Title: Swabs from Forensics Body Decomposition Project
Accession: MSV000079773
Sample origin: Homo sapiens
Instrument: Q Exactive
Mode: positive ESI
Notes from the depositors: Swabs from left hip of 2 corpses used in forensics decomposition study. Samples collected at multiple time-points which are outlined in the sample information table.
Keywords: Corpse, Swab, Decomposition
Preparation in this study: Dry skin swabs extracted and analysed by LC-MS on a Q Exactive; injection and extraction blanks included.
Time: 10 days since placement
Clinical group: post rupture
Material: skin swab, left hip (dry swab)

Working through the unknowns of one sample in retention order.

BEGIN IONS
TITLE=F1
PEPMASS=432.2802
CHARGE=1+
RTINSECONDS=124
87.0445 53 C4H7O2+
89.0602 999 C4H9O2+
90.0635 55
131.0702 23
133.0859 678
134.0892 52
177.1120 197 C8H17O4+
178.1154 20
221.1382 37
415.2533 177 C18H39O10+ (NH3 lost)
416.2567 43
END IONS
Likely Nonaethylene glycol, OCCOCCOCCOCCOCCOCCOCCOCCOCCO (C18H38O10, [M+NH4]+). Likely class: Organooxygen compounds.
Chance of each structure for C18H38O10 [M+NH4]+: Nonaethylene glycol, OCCOCCOCCOCCOCCOCCOCCOCCOCCO, p=0.88 | other, p=0.12

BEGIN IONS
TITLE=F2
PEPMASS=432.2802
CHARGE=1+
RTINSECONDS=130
87.0445 63 C4H7O2+
89.0602 999 C4H9O2+
90.0635 47
131.0706 24
133.0859 696
134.0894 53
177.1120 219 C8H17O4+
221.1381 44 C10H21O5+
327.2016 32
371.2274 21
415.2531 218 C18H39O10+ (NH3 lost)
416.2562 54
END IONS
Likely Nonaethylene glycol, OCCOCCOCCOCCOCCOCCOCCOCCOCCO (C18H38O10, [M+NH4]+). Likely class: Organooxygen compounds.
Chance of each structure for C18H38O10 [M+NH4]+: Nonaethylene glycol, OCCOCCOCCOCCOCCOCCOCCOCCOCCO, p=0.88 | other, p=0.12

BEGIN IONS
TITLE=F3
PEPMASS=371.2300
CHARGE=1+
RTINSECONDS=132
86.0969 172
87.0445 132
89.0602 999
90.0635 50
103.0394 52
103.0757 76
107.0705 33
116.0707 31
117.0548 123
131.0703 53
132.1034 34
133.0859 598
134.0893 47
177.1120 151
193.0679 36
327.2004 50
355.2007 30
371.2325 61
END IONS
Small ions: 117.0548 C5H9O3+, 103.0757 C5H11O2+, 103.0394 C4H7O3+, 89.0602 C4H9O2+, 87.0445 C4H7O2+, 86.0969 C5H12N+. Often a marker: 89.0602 (polyethylene glycol unit), 86.0969 (leucine or isoleucine immonium); isomers are possible. Formula: undetermined. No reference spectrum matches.

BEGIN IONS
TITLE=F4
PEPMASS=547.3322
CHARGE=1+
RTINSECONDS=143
87.0445 104 C4H7O2+
89.0602 999 C4H9O2+
90.0635 48
131.0703 32
133.0859 565
134.0892 42
177.1120 128 C8H17O4+
END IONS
Likely dodecaethylene glycol, OCCOCCOCCOCCOCCOCCOCCOCCOCCOCCOCCOCCO (C24H50O13, [M+H]+). Likely class: Organooxygen compounds.
Chance of each structure for C24H50O13 [M+H]+: dodecaethylene glycol, OCCOCCOCCOCCOCCOCCOCCOCCOCCOCCOCCOCCO, p=0.84 | other, p=0.16

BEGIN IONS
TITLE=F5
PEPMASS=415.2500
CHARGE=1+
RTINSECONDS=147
87.0446 314 C4H7O2+
89.0602 999 C4H9O2+
90.0635 37
103.0757 26
107.0706 22
115.0756 97 C6H11O2+
131.0703 127 C6H11O3+
133.0859 646
134.0893 39
175.0963 69 C8H15O4+
177.1120 169 C8H17O4+
221.1381 30
327.2011 59 C14H31O8+ (C4H8O2 lost)
339.2013 26
399.2590 39
END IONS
Likely Nonaethylene glycol, OCCOCCOCCOCCOCCOCCOCCOCCOCCO (C18H38O10, [M+H]+). Likely class: Organooxygen compounds.
Chance of each structure for C18H38O10 [M+H]+: Nonaethylene glycol, OCCOCCOCCOCCOCCOCCOCCOCCOCCO, p=0.76 | other, p=0.24

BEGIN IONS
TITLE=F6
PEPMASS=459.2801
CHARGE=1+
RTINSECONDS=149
86.0969 75
87.0446 181 C4H7O2+
89.0602 999 C4H9O2+
90.0635 52
107.0705 22
115.0755 28
131.0703 47 C6H11O3+
133.0859 571
134.0892 45
175.0965 30
177.1120 140 C8H17O4+
186.1236 46
214.1182 25
384.2031 20
END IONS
Likely decaethylene glycol, OCCOCCOCCOCCOCCOCCOCCOCCOCCOCCO (C20H42O11, [M+H]+). Likely class: Organooxygen compounds.
Chance of each structure for C20H42O11 [M+H]+: decaethylene glycol, OCCOCCOCCOCCOCCOCCOCCOCCOCCOCCO, p=0.90 | other, p=0.10

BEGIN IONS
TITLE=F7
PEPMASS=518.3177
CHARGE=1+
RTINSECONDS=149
86.0969 20
87.0446 392 C4H7O2+
89.0602 999 C4H9O2+
90.0635 33
103.0393 49 C4H7O3+
107.0706 22
113.0599 63 C6H9O2+
131.0704 97 C6H11O3+
133.0859 743
134.0891 37
175.0964 52 C8H15O4+
177.1120 210 C8H17O4+
221.1380 38
283.1744 31
415.2534 195 C18H39O10+ (C4H9NO2 lost)
416.2564 54
503.3064 57
518.3222 29 C22H48NO12+ (precursor)
END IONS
Likely formula C22H44O12 ([M+NH4]+, ion C22H48NO12+).
Chance of each structure: COC(=O)CCOCCOCCOCCOCCOCCOCCOCCOCCOCCO as [M+NH4]+, p=0.23 | NOCCOCCOCCOCCOCCOCCOCCOCCOCCOCCOCCO as [M+H]+, p=0.22 | other, p=0.55

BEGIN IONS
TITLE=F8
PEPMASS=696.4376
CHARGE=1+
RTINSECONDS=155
87.0446 157 C4H7O2+
89.0602 999 C4H9O2+
90.0634 47
131.0703 58 C6H11O3+
133.0859 723
134.0892 50
175.0963 38
177.1120 231 C8H17O4+
178.1153 21
221.1382 39
679.4108 45 C30H63O16+ (NH3 lost)
END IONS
Likely HO-PEG15-OH, OCCOCCOCCOCCOCCOCCOCCOCCOCCOCCOCCOCCOCCOCCOCCO (C30H62O16, [M+NH4]+).
Chance of each structure for C30H62O16 [M+NH4]+: HO-PEG15-OH, OCCOCCOCCOCCOCCOCCOCCOCCOCCOCCOCCOCCOCCOCCOCCO, p=0.89 | other, p=0.11

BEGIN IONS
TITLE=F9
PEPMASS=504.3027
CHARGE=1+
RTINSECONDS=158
86.0970 34
87.0446 628 C4H7O2+
88.0478 36
89.0602 999 C4H9O2+
90.0635 65
103.0757 43 C5H11O2+
107.0706 26
113.0599 35
115.0755 33
117.0912 27
131.0703 179 C6H11O3+
133.0859 641
134.0892 61
175.0964 131 C8H15O4+
177.1120 178 C8H17O4+
219.1225 43 C10H19O5+
221.1384 31
415.2536 29
END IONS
Likely formula C21H42O12 ([M+NH4]+, ion C21H46NO12+).
Chance of each structure for C21H42O12 [M+NH4]+: O=C(O)CCOCCOCCOCCOCCOCCOCCOCCOCCOCCO, p=0.13 | COC(=O)COCCOCCOCCOCCOCCOCCOCCOCCOCCO, p=0.12 | other, p=0.75

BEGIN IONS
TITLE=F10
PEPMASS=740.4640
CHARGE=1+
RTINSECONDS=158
87.0445 186 C4H7O2+
89.0602 999 C4H9O2+
90.0634 44
117.0912 23
131.0703 63 C6H11O3+
133.0859 651
134.0892 49
175.0963 39
177.1120 201 C8H17O4+
178.1153 22
221.1380 37
723.4372 28
END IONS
Likely HO-PEG16-OH, OCCOCCOCCOCCOCCOCCOCCOCCOCCOCCOCCOCCOCCOCCOCCOCCO (C32H66O17, [M+NH4]+).
Chance of each structure for C32H66O17 [M+NH4]+: HO-PEG16-OH, OCCOCCOCCOCCOCCOCCOCCOCCOCCOCCOCCOCCOCCOCCOCCOCCO, p=0.84 | other, p=0.16

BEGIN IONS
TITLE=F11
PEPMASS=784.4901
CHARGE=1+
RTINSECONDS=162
87.0446 200 C4H7O2+
89.0602 999 C4H9O2+
90.0635 44
117.0912 25
131.0703 59 C6H11O3+
133.0859 663
134.0893 45
175.0964 37
177.1120 192 C8H17O4+
221.1381 35
767.4618 26
END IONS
Likely HO-PEG17-OH, OCCOCCOCCOCCOCCOCCOCCOCCOCCOCCOCCOCCOCCOCCOCCOCCOCCO (C34H70O18, [M+NH4]+).
Chance of each structure for C34H70O18 [M+NH4]+: HO-PEG17-OH, OCCOCCOCCOCCOCCOCCOCCOCCOCCOCCOCCOCCOCCOCCOCCOCCOCCO, p=0.87 | other, p=0.13

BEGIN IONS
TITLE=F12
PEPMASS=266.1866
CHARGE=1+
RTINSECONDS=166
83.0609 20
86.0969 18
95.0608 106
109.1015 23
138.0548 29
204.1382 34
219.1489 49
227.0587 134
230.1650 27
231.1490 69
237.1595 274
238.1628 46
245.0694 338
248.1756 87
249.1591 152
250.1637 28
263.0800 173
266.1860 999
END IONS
Small ions: 109.1015 C8H13+, 95.0608 C5H7N2+, 86.0969 C5H12N+, 83.0609 C4H7N2+. Formula: undetermined. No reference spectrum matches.

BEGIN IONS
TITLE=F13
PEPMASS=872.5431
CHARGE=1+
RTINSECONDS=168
81.0340 22
87.0446 235 C4H7O2+
89.0602 999 C4H9O2+
90.0634 43
117.0912 30
131.0704 65 C6H11O3+
133.0859 623
134.0892 41
175.0964 42 C8H15O4+
177.1120 182 C8H17O4+
221.1380 28
END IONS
Likely OCCOCCOCCOCCOCCOCCOCCOCCOCCOCCOCCOCCOCCOCCOCCOCCOCCOCCOCCO (C38H78O20, [M+NH4]+). Likely class: Organooxygen compounds.
Chance of each structure for C38H78O20 [M+NH4]+: OCCOCCOCCOCCOCCOCCOCCOCCOCCOCCOCCOCCOCCOCCOCCOCCOCCOCCOCCO, p=0.73 | other, p=0.27

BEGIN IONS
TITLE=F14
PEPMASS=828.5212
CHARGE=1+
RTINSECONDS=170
79.0548 122 C6H7+
81.0340 202 C5H5O+
81.0704 69 C6H9+
83.0497 99 C5H7O+
87.0446 281 C4H7O2+
89.0602 999 C4H9O2+
91.0546 83 C7H7+
93.0703 70 C7H9+
95.0496 97 C6H7O+
97.0651 48 C6H9O+
105.0702 80 C8H9+
107.0494 53 C7H7O+
119.0857 51 C9H11+
131.0702 90 C6H11O3+
131.0855 81 C10H11+
133.0859 725
175.0963 69 C8H15O4+
177.1120 224 C8H17O4+
END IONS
Tentatively OCCOCCOCCOCCOCCOCCOCCOCCOCCOCCOCCOCCOCCOCCOCCOCCOCCOCCO (C36H74O19, [M+NH4]+). Likely class: Organooxygen compounds.
Chance of each structure for C36H74O19 [M+NH4]+: OCCOCCOCCOCCOCCOCCOCCOCCOCCOCCOCCOCCOCCOCCOCCOCCOCCOCCO, p=0.65 | other, p=0.35

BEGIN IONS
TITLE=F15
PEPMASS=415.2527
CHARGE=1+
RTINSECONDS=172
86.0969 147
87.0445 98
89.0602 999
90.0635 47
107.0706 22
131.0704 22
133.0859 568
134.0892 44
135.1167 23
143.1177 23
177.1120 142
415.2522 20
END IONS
Small ions: 89.0602 C4H9O2+, 87.0445 C4H7O2+, 86.0969 C5H12N+. Often a marker: 89.0602 (polyethylene glycol unit); isomers are possible. Formula: undetermined. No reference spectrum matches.

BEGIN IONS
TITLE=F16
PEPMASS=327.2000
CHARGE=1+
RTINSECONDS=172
82.0181 39
86.0969 72
87.0446 51 C4H7O2+
89.0602 999 C4H9O2+
90.0635 49
133.0859 577
134.0893 43
137.0630 60
152.0594 47
158.1176 44
174.0723 65
177.1120 100 C8H17O4+ (C6H14O4 lost)
196.0854 53
225.1481 41 C13H21O3+ (CH10O5 lost)
252.1954 78
270.2060 191
308.1961 38
310.2371 53
END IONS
Tentatively heptaethylene glycol, OCCOCCOCCOCCOCCOCCOCCO (C14H30O8, [M+H]+). A better scan would help confirm this.
Chance of each structure for C14H30O8 [M+H]+: heptaethylene glycol, OCCOCCOCCOCCOCCOCCOCCO, p=0.52 | other, p=0.48

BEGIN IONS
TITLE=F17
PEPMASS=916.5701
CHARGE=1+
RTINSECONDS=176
79.0548 105 C6H7+
81.0340 178 C5H5O+
81.0705 51 C6H9+
83.0497 86 C5H7O+
87.0446 329 C4H7O2+
89.0602 999 C4H9O2+
91.0546 72 C7H7+
93.0703 63 C7H9+
95.0496 90 C6H7O+
95.0860 54 C7H11+
105.0702 76 C8H9+
117.0701 52 C9H9+
117.0912 47 C6H13O2+
131.0703 101 C6H11O3+
131.0856 90 C10H11+
133.0860 738
175.0964 76 C8H15O4+
177.1121 225 C8H17O4+
END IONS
Likely OCCOCCOCCOCCOCCOCCOCCOCCOCCOCCOCCOCCOCCOCCOCCOCCOCCOCCOCCOCCO (C40H82O21, [M+NH4]+). Likely class: Organooxygen compounds.
Chance of each structure for C40H82O21 [M+NH4]+: OCCOCCOCCOCCOCCOCCOCCOCCOCCOCCOCCOCCOCCOCCOCCOCCOCCOCCOCCOCCO, p=0.73 | other, p=0.27

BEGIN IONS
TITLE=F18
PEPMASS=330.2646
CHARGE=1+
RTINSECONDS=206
81.0705 128 C6H9+
93.0703 142 C7H9+
95.0860 123 C7H11+
107.0858 159 C8H11+
109.1014 134 C8H13+
121.1013 255 C9H13+
133.1012 160
135.0805 187 C9H11O+ (C9H25NO3 lost)
135.1168 168 C10H15+ (C8H21NO4 lost)
144.1383 218 C8H18NO+ (C10H18O3 lost)
170.1174 310 C9H16NO2+ (C9H20O2 lost)
199.1328 209 C11H19O3+ (C7H17NO lost)
240.1955 293 C14H26NO2+ (C4H10O2 lost)
277.2159 730 C18H29O2+ (2 H2O + NH3 lost)
278.2191 199
295.2267 103 C18H31O3+ (H2O + NH3 lost)
314.2329 164 C17H32NO4+ (CH4 lost)
330.2632 999 C18H36NO4+ (precursor)
END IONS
Tentative composition C18H36NO4+. A better scan would help confirm this.

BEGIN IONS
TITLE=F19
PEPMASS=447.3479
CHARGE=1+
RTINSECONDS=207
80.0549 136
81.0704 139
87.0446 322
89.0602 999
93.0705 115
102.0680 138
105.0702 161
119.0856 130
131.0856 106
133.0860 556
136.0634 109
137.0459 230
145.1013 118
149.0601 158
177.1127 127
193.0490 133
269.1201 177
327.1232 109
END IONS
Small ions: 145.1013 C11H13+, 131.0856 C10H11+, 119.0856 C9H11+, 105.0702 C8H9+, 93.0705 C7H9+, 89.0602 C4H9O2+, 87.0446 C4H7O2+, 81.0704 C6H9+. Often a marker: 89.0602 (polyethylene glycol unit); isomers are possible. Formula: undetermined. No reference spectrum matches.

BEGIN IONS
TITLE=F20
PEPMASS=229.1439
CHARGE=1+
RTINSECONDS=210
81.0705 166 C6H9+ (C6H12O4 lost)
83.0861 69 C6H11+ (C6H10O4 lost)
91.0547 80 C7H7+ (C5H14O4 lost)
95.0860 103 C7H11+ (C5H10O4 lost)
105.0702 75 C8H9+ (C4H12O4 lost)
109.1015 999 C8H13+ (C4H8O4 lost)
110.1048 100
119.0856 140 C9H11+ (C3H10O4 lost)
121.1012 57 C9H13+ (C3H8O4 lost)
123.1169 84 C9H15+ (C3H6O4 lost)
147.1167 341 C11H15+ (CH6O4 lost)
148.1201 57
155.1066 119 C9H15O2+ (C3H6O2 lost)
157.1008 69 C12H13+ (H8O4 lost)
165.1273 186 C11H17O+ (CH2O2 + H2O lost)
173.1172 321 C9H17O3+ (C3H4O lost)
175.1111 73 C12H15O+ (3 H2O lost)
229.1431 869 C12H21O4+ (precursor)
END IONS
Likely formula C12H20O4 ([M+H]+, ion C12H21O4+).

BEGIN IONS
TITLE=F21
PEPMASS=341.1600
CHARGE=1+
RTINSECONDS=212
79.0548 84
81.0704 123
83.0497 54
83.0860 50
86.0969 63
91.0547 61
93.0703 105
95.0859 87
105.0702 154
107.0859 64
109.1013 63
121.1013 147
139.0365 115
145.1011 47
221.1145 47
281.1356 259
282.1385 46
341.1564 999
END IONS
Small ions: 145.1011 C11H13+, 121.1013 C9H13+, 109.1013 C8H13+, 107.0859 C8H11+, 105.0702 C8H9+, 95.0859 C7H11+, 93.0703 C7H9+, 91.0547 C7H7+, 86.0969 C5H12N+, 83.0860 C6H11+, 83.0497 C5H7O+, 81.0704 C6H9+, 79.0548 C6H7+. Often a marker: 91.0547 (benzyl or tropylium), 86.0969 (leucine or isoleucine immonium); isomers are possible. Formula: undetermined. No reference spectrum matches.

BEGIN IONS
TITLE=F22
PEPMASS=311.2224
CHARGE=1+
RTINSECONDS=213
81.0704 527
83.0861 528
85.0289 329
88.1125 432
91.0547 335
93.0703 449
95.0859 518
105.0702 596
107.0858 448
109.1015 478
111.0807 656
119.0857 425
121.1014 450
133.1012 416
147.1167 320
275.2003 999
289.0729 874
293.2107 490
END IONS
Small ions: 147.1167 C11H15+, 121.1014 C9H13+, 119.0857 C9H11+, 109.1015 C8H13+, 107.0858 C8H11+, 105.0702 C8H9+, 95.0859 C7H11+, 93.0703 C7H9+, 91.0547 C7H7+, 88.1125 C5H14N+, 85.0289 C4H5O2+, 83.0861 C6H11+, 81.0704 C6H9+. Often a marker: 91.0547 (benzyl or tropylium); isomers are possible. Formula: undetermined. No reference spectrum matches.

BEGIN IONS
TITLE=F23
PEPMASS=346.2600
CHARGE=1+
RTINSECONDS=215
81.0704 276 C6H9+
91.0546 269 C7H7+
93.0703 999 C7H9+
95.0859 192 C7H11+
97.0652 230 C6H9O+
105.0702 323 C8H9+
107.0858 387 C8H11+
109.1014 360 C8H13+
121.1013 262 C9H13+
131.0855 231 C10H11+
133.1012 744
149.0960 584 C10H13O+ (C8H23NO4 lost)
151.1116 654 C10H15O+ (C8H21NO4 lost)
155.1066 227 C9H15O2+ (C9H21NO3 lost)
173.1173 698 C9H17O3+ (C9H19NO2 lost)
209.1170 237
211.1326 558
275.2002 402 C18H27O2+ (H9NO3 lost)
END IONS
Tentative composition C18H36NO5+. This ion alone may not settle the call.

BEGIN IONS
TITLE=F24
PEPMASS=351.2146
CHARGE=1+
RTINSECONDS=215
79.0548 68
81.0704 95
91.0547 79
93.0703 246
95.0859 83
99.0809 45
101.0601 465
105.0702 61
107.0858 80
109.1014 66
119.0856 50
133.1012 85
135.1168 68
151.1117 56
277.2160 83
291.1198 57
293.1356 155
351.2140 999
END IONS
Neutral losses: C2H2O3 to 277.2160. Small ions: 135.1168 C10H15+, 119.0856 C9H11+, 109.1014 C8H13+, 107.0858 C8H11+, 105.0702 C8H9+, 101.0601 C5H9O2+, 99.0809 C6H11O+, 95.0859 C7H11+, 93.0703 C7H9+, 91.0547 C7H7+, 81.0704 C6H9+, 79.0548 C6H7+. Often a marker: 91.0547 (benzyl or tropylium); isomers are possible. Formula candidates: C18H32NaO5+ (96% of fragment height). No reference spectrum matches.

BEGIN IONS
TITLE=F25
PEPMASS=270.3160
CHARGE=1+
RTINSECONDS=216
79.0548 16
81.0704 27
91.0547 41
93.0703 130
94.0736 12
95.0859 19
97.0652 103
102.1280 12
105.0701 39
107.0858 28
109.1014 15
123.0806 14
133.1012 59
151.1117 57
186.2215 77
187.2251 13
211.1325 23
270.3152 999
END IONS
Tentative composition C18H40N+. A better scan would help confirm this.
